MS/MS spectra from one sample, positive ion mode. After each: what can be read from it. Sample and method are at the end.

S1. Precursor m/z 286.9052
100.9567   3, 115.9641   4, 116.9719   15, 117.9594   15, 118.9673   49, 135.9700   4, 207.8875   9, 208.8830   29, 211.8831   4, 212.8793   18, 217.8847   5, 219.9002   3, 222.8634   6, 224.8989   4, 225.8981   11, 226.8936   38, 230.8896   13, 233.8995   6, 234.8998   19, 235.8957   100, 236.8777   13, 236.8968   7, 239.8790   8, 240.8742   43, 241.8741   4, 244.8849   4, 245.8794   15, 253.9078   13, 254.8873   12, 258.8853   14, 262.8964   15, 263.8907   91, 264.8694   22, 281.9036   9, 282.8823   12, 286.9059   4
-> Likely inorganic or metal-containing ion. Elutes at 494 s.

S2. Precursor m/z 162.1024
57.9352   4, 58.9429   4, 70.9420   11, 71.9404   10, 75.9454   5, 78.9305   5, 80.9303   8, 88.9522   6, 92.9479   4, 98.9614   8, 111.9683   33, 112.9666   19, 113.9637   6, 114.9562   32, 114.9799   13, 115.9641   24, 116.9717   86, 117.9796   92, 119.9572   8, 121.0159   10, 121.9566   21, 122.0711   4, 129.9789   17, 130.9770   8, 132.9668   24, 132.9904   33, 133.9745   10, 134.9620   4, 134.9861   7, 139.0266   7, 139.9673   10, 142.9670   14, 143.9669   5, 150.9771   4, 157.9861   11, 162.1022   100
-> Ion formula probably C9H12N3+. This scan alone may not settle the call. Some main peaks are unassigned, so the spectrum may be mixed. Elutes at 493 s.

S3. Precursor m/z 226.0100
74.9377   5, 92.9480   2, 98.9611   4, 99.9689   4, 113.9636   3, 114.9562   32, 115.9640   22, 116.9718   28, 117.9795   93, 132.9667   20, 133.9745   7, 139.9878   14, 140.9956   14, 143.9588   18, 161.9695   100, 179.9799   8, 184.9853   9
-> Likely inorganic or metal-containing ion. Elutes at 494 s.

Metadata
Source given for the study: environmental samples
Instrument: Q Exactive
Preparation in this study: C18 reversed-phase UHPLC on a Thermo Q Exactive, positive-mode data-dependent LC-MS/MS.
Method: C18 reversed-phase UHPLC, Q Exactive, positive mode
Data set: EMP 500 Metabolomics
